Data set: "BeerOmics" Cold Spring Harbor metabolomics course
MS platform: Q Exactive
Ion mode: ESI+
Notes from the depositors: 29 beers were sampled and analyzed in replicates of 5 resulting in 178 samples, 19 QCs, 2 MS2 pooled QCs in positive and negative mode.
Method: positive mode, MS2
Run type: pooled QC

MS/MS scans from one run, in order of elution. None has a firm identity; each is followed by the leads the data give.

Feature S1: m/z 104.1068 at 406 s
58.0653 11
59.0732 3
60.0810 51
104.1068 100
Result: Tentatively Choline, C[N+](C)(C)CCO or a related isomer (C5H14NO, [M]+). Likely class: Organonitrogen compounds. (p = 0.62).
Candidates for C5H14NO [M]+, with the chance of each: Choline, C[N+](C)(C)CCO 47%; something else 53%
Peaks: m/z 58.0653 C3H8N+ (loss of C2H6O); m/z 60.0810 C3H10N+ (loss of C2H4O); m/z 104.1068 C5H14NO+ precursor

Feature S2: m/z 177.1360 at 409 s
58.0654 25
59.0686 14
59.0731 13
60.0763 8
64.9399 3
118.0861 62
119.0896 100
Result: Low-mass fragments fit 118.0861 C5H12NO2+, 58.0654 C3H8N+.

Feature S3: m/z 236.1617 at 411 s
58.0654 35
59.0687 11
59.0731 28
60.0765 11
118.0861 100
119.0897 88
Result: Low-mass fragments fit 118.0861 C5H12NO2+, 58.0654 C3H8N+.

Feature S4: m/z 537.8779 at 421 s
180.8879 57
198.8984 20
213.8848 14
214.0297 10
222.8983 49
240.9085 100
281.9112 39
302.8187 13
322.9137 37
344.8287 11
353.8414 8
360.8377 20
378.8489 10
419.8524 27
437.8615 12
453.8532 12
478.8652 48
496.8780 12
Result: Likely inorganic or metal-containing ion. (p = 0.80)

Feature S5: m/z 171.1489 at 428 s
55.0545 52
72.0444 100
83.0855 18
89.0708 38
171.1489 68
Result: Likely 3-Cyclohexyl-1,1-dimethylurea, CN(C)C(=O)NC1CCCCC1 (C9H18N2O, [M+H]+). (p = 0.71).
Candidates for C9H18N2O [M+H]+, with the chance of each: 3-Cyclohexyl-1,1-dimethylurea, CN(C)C(=O)NC1CCCCC1 71%; something else 29%
Peaks: m/z 55.0545 C4H7+ (loss of C5H12N2O); m/z 72.0444 C3H6NO+ (loss of C6H13N); m/z 83.0855 C6H11+ (*C1CCCCC1); m/z 89.0708 C3H9N2O+ (loss of C6H10); m/z 171.1489 C9H19N2O+ precursor

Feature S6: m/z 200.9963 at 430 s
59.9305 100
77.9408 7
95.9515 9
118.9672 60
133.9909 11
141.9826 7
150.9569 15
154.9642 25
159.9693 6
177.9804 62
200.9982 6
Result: Likely inorganic or metal-containing ion. (p = 0.80)

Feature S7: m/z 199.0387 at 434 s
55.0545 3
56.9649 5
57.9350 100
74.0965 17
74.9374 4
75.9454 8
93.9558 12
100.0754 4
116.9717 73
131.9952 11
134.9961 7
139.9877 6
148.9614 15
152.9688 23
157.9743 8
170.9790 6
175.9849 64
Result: Likely inorganic or metal-containing ion. (p = 0.80)

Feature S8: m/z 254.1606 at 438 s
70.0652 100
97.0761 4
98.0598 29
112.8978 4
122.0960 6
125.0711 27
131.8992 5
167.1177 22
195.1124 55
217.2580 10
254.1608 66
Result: Tentatively Verpacamide A, NC(N)=NCCCC1NC(=O)C2CCCN2C1=O or a related isomer (C11H19N5O2, [M+H]+). (p = 0.67).
Candidates for C11H19N5O2 [M+H]+, with the chance of each: Verpacamide A, NC(N)=NCCCC1NC(=O)C2CCCN2C1=O 67%; something else 33%
Peaks: m/z 70.0652 C4H8N+ (loss of C7H12N4O2); m/z 97.0761 C5H9N2+ (loss of C6H11N3O2); m/z 98.0598 C5H8NO+ (loss of C6H12N4O); m/z 122.0960 C8H12N+ (loss of C3H8N4O2); m/z 125.0711 C6H9N2O+ (loss of C5H11N3O); m/z 167.1177 C9H15N2O+ (loss of C2H5N3O); m/z 195.1124 C10H15N2O2+ (loss of CH5N3); m/z 254.1608 C11H20N5O2+ precursor

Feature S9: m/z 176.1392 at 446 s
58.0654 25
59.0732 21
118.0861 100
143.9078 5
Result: Ion formula probably C7H18N3O2+. (p = 0.84).
Peaks: m/z 58.0654 C3H8N+ (loss of C4H10N2O2); m/z 118.0861 C5H12NO2+ (loss of C2H6N2)

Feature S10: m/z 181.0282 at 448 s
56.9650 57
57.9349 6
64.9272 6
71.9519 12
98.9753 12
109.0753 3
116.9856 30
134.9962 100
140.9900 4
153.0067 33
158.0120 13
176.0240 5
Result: Likely calcium adduct ion: CaC6H9N2O2+. (p = 0.56)

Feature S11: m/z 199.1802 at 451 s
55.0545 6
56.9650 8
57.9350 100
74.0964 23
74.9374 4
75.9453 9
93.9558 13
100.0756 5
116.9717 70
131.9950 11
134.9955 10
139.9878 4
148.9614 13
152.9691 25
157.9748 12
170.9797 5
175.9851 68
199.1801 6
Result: Ion formula probably C11H23N2O+. This spectrum alone may not be enough to confirm it. Some main peaks are unassigned, so the spectrum may be mixed.

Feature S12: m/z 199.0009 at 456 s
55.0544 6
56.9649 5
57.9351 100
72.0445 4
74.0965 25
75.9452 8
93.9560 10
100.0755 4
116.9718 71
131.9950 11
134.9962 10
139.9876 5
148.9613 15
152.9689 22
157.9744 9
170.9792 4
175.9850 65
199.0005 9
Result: Likely inorganic or metal-containing ion. (p = 0.80)

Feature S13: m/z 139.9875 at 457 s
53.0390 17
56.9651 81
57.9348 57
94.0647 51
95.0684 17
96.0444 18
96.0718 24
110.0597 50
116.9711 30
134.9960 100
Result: Not annotated.

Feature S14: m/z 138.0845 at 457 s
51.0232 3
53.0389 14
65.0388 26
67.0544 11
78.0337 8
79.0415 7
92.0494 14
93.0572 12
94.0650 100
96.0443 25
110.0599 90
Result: Unassigned.

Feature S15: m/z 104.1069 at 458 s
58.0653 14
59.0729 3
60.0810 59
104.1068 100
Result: Tentatively Choline, C[N+](C)(C)CCO or a related isomer (C5H14NO, [M]+). (p = 0.62).
Candidates for C5H14NO [M]+, with the chance of each: Choline, C[N+](C)(C)CCO 47%; something else 53%
Peaks: m/z 58.0653 C3H8N+ (loss of C2H6O); m/z 60.0810 C3H10N+ (loss of C2H4O); m/z 104.1068 C5H14NO+ precursor

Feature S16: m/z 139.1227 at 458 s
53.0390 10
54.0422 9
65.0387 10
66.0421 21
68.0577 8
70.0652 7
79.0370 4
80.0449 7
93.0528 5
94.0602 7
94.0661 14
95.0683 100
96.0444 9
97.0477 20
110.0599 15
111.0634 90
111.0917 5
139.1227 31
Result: Ion formula probably C8H15N2+. This spectrum alone may not be enough to confirm it.

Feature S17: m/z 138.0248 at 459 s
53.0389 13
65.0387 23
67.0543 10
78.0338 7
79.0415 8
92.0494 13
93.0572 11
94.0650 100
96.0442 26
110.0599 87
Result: Low-mass fragments fit 92.0494 C6H6N+, 78.0338 C5H4N+, 65.0387 C5H5+.

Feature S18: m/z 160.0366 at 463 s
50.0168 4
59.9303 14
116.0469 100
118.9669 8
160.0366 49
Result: Ion C7H7NNaO2+, likely [M+Na]+ of C7H7NO2; structure open. (p = 0.90).
Candidates for C7H7NO2 [M+Na]+, with the chance of each: 3-Methylpicolinic acid, Cc1cccnc1C(=O)O 23%; Trigonelline, C[n+]1cccc(C(=O)[O-])c1 9%; Methyl nicotinate, COC(=O)c1cccnc1 7%; something else 61%
Peaks: m/z 116.0469 C6H7NNa+ (loss of CO2); m/z 160.0366 C7H7NNaO2+ precursor

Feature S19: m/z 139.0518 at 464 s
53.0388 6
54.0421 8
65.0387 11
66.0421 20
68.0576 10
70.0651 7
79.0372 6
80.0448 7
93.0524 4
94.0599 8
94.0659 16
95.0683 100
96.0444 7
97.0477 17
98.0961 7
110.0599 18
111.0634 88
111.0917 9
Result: Low-mass fragments fit 96.0444 C5H6NO+, 65.0387 C5H5+, 53.0388 C4H5+.

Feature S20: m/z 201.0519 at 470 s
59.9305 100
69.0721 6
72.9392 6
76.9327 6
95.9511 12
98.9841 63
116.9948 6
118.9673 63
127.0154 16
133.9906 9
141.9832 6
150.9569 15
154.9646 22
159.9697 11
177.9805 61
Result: Ion formula probably C5H14O6P+. This spectrum alone may not be enough to confirm it. Some main peaks are unassigned, so the spectrum may be mixed.

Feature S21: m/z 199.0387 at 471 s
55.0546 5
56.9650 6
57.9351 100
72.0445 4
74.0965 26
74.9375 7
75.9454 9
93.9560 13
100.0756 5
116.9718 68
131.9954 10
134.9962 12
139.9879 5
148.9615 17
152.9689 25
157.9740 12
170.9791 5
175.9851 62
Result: Likely inorganic or metal-containing ion. (p = 0.80)

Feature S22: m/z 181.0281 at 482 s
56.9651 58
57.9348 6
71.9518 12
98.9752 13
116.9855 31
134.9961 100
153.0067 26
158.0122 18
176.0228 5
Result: Likely calcium adduct ion: CaC6H9N2O2+. (p = 0.56)

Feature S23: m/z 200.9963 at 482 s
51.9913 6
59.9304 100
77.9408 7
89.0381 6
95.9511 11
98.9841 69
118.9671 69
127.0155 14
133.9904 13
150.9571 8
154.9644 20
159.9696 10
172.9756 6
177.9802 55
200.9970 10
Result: Likely inorganic or metal-containing ion. (p = 0.80)

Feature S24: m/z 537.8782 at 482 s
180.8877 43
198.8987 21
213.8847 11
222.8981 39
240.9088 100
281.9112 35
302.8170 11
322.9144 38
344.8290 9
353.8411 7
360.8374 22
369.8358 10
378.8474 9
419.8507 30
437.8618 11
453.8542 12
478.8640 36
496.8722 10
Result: Likely inorganic or metal-containing ion. (p = 0.80)

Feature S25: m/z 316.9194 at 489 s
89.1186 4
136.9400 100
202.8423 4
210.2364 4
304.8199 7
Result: Likely inorganic or metal-containing ion. (p = 0.65)
